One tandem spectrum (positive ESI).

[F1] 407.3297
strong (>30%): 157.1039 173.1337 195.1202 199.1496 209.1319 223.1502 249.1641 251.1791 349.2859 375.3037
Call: Tentative composition C29H43O+. Retention 509 s.

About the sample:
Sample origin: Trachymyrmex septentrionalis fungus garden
MS platform: maXis
Study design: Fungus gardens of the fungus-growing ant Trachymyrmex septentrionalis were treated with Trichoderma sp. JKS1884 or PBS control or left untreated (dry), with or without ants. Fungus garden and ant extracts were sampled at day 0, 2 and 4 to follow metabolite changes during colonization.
Treatment: Trichoderma sp. JKS1884
Extract: dichloromethane:methanol 2:1
Time: day 4
Material: fungus garden
Dataset: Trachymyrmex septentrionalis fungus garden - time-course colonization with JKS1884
Tags: Fungal garden, Ants, Trachymyrmex septentrionalis, Fungus-growing ants, Trichoderma sp.
